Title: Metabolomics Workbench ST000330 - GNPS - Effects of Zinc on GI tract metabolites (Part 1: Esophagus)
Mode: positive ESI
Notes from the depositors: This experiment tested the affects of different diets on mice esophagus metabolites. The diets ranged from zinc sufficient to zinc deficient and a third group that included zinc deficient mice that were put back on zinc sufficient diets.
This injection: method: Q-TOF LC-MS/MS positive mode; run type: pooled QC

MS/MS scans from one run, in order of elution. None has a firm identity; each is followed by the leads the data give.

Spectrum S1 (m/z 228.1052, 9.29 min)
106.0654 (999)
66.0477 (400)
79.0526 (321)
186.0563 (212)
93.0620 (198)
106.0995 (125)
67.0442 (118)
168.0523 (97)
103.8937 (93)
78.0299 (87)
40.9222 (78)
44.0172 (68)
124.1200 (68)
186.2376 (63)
Ion formula probably C11H18NO2S+. This spectrum alone may not be enough to confirm it.
Peak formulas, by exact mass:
m/z 186.0563 C8H12NO2S+ (loss of C3H6)
m/z 106.0654 C7H8N+

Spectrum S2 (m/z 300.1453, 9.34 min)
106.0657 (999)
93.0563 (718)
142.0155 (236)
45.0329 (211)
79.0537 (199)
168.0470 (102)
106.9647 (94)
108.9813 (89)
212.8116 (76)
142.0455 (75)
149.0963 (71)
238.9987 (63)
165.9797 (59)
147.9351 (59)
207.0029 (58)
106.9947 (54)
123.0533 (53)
Unknown.

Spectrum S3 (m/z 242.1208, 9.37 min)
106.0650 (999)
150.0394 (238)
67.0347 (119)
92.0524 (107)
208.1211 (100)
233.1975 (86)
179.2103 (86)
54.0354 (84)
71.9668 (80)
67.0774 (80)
Ion formula probably C12H20NO2S+.
Peak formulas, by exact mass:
m/z 106.0650 C7H8N+
m/z 92.0524 C3H10NS+

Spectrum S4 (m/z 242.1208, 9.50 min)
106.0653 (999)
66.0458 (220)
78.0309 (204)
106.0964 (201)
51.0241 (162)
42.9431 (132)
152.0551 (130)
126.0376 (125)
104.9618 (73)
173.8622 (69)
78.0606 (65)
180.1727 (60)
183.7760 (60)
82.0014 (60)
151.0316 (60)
C12H20NO2S+; most likely C12H19NO2S as [M+H]+. No structure assigned. Likely class: Benzene and substituted derivatives.
Peak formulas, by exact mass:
m/z 106.0653 C7H8N+
Possible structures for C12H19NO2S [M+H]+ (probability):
CCCCCC(=O)OCCc1scnc1C: 0.13
other: 0.87

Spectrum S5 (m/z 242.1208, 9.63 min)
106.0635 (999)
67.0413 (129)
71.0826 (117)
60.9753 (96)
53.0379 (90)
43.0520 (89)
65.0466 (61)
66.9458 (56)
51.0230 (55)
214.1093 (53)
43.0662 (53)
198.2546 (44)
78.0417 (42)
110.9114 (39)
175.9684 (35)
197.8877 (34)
Ion formula probably C12H20NO2S+. A better scan would help confirm this. Some main peaks are unassigned, so the spectrum may be mixed.

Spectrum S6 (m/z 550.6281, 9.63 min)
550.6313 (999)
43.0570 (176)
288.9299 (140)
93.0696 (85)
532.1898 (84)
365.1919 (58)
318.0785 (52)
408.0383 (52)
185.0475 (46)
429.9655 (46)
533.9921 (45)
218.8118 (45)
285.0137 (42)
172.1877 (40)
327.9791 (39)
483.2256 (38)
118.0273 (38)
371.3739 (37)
No annotation.

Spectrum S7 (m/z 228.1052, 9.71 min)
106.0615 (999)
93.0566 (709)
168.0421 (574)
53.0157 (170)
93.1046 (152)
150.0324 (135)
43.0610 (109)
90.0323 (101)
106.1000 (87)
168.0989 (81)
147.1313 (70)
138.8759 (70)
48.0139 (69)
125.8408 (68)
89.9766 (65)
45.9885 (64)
Ion formula probably C11H18NO2S+. This spectrum alone may not be enough to confirm it. Some main peaks are unassigned, so the spectrum may be mixed.

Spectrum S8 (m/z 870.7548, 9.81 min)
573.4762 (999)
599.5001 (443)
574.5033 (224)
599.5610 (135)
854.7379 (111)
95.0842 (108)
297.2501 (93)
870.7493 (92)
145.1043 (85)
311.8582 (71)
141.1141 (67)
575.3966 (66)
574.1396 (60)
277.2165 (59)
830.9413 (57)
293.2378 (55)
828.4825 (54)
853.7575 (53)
The ion is C55H100NO6+.

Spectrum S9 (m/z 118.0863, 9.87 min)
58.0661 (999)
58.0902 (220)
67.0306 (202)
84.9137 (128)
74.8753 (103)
The ion is C5H12NO2+.

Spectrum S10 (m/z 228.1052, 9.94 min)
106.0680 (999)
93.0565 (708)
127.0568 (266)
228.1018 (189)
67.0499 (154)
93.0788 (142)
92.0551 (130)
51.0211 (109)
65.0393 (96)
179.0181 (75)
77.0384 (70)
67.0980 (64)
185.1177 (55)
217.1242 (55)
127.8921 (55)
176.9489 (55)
C11H18NO2S+; most likely C11H17NO2S as [M+H]+. No structure assigned.
Peak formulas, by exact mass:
m/z 228.1018 precursor
m/z 127.0568 C7H11S+
m/z 106.0680 C4H12NS+
m/z 93.0565 C6H7N+•
m/z 77.0384 C6H5+

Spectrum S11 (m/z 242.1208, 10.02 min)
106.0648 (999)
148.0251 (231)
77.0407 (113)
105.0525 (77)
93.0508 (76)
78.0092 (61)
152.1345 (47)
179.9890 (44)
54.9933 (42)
C12H20NO2S+; most likely C12H19NO2S as [M+H]+. No structure assigned. Likely class: Benzene and substituted derivatives.
Peak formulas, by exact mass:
m/z 106.0648 C7H8N+
m/z 77.0407 C3H9S+

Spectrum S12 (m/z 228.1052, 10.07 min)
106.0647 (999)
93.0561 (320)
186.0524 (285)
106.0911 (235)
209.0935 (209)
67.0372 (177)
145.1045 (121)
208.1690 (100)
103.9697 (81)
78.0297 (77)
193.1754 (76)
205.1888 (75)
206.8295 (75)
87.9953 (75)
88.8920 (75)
Ion formula probably C11H18NO2S+.
Peak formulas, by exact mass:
m/z 145.1045 C8H17S+ (loss of C3HNO2)
m/z 106.0647 C7H8N+
m/z 93.0561 C6H7N+•

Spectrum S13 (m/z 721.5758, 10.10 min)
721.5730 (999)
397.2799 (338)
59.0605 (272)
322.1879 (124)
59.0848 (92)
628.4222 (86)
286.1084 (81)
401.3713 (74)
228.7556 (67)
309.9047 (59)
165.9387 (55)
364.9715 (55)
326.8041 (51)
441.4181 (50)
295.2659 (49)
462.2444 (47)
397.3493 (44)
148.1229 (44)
No confident match or formula.

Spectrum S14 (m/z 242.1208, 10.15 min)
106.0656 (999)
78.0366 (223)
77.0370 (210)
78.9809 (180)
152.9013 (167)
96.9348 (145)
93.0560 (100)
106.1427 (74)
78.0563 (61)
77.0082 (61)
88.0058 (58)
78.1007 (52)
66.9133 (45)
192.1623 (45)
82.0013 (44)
Ion formula probably C12H20NO2S+. A better scan would help confirm this.

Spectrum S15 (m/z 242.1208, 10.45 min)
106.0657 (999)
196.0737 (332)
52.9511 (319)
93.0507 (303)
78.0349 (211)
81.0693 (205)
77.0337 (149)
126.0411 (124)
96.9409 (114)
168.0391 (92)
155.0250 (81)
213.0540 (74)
No annotation.

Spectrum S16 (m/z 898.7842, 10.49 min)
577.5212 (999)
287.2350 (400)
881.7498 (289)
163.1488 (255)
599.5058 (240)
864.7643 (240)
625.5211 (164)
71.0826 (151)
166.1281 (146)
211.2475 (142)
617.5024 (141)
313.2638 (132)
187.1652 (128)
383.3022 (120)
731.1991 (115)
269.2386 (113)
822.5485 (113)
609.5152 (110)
Ion formula probably C57H104NO6+.

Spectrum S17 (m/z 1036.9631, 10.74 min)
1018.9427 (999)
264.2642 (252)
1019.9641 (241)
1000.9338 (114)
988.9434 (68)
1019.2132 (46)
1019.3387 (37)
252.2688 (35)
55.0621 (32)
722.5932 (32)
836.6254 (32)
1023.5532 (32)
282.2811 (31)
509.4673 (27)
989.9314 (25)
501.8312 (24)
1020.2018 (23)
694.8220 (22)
C68H126NO5+; most likely C68H125NO5 as [M+H]+. No structure assigned.

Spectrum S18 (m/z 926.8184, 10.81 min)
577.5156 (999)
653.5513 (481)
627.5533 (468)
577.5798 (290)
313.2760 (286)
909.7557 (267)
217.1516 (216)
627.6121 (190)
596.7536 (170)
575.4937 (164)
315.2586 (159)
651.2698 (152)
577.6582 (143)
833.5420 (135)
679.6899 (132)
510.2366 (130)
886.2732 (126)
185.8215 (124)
C59H108NO6+; most likely C59H104O6 as [M+NH4]+. No structure assigned.

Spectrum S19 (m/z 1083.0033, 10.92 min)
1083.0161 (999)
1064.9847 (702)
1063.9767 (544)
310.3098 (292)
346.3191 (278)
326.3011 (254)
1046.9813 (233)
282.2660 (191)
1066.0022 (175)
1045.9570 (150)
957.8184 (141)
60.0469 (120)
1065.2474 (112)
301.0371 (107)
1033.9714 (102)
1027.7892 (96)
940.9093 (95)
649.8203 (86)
Ion formula probably C70H132NO6+.

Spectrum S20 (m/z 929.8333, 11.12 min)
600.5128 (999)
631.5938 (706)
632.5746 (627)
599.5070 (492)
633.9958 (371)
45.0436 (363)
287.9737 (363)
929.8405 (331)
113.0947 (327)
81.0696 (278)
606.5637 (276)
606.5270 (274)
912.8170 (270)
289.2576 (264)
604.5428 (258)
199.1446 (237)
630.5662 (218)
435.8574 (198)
Ion formula probably C59H110NO6+. The selected precursor is its M+1 isotope peak.

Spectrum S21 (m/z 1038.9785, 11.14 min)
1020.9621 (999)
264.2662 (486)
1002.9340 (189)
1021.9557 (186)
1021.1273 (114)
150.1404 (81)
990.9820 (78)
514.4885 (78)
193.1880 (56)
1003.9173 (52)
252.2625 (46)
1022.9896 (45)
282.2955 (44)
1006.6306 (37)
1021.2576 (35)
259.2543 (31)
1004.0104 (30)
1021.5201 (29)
C68H128NO5+; most likely C68H127NO5 as [M+H]+. No structure assigned. Likely class: Fatty Acyls.
Peak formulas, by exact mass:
m/z 1020.9621 C68H126NO4+ (loss of H2O)
m/z 264.2662 C18H34N+
Possible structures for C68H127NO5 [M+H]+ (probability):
CCCCCC=CCC=CCCCCCCCC(=O)OCCCCCCCCCC=CCCCCCCCCCCCCCCCCCCCCC(=O)NC(CO)C(O)C=CCCCCCCCCCCCCC: 0.19
CCCCCCCCC=CCCCCCCCCCC(=O)OCCCCCCCCCCCC=CCC=CCCCCCCCCCCCC(=O)NC(CO)C(O)C=CCCCCCCCCCCCCCCC: 0.06
CCCCCCCCCC=CCCCCCCCCCC(=O)OCCCCCCCCCCCC=CCC=CCCCCCCCCCC(=O)NC(CO)C(O)C=CCCCCCCCCCCCCCCCC: 0.06
CCCCC=CCCCCCCCC(=O)OCCCCCCCCCCCCCCCC=CCC=CCCCCCCCCCCCCCCCCCCCC(=O)NC(CO)C(O)C=CCCCCCCCCC: 0.05
CCCCCCCCC=CCCCCCCCC(=O)OCCCCCCCCCCCC=CCC=CCCCCCCCCCCCCCCCC(=O)NC(CO)C(O)C=CCCCCCCCCCCCCC: 0.05
other: 0.59

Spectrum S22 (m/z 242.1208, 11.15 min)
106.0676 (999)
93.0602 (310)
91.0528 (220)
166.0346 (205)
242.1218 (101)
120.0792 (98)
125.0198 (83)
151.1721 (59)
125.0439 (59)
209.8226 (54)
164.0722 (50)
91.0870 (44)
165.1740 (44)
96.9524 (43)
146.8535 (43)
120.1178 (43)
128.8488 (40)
C12H20NO2S+; most likely C12H19NO2S as [M+H]+. No structure assigned.
Peak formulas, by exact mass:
m/z 242.1218 precursor
m/z 164.0722 C6H14NO2S+ (loss of C6H6)
m/z 120.0792 C8H10N+
m/z 106.0676 C4H12NS+
m/z 91.0528 C7H7+

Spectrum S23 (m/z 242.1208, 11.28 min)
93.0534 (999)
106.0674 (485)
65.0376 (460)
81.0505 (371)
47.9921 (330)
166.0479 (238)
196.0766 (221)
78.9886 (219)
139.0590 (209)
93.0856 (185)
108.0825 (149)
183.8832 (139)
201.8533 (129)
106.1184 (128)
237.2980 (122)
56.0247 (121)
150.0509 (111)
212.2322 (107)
Ion formula probably C12H20NO2S+. A better scan would help confirm this. Some main peaks are unassigned, so the spectrum may be mixed.

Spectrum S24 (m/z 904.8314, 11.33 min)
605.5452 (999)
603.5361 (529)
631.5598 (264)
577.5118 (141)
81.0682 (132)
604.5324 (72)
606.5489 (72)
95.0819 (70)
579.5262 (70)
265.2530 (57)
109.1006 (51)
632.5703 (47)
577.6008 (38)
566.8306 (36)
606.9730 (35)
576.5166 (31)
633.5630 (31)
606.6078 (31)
The ion is C57H110NO6+. A better scan would help confirm this.

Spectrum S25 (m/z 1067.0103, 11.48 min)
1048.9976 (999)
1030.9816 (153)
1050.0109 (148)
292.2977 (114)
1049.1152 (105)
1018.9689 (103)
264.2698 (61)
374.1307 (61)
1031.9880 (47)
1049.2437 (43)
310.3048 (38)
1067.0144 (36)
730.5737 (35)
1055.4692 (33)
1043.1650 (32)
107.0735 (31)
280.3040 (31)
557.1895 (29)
C70H132NO5+; most likely C70H131NO5 as [M+H]+. No structure assigned.
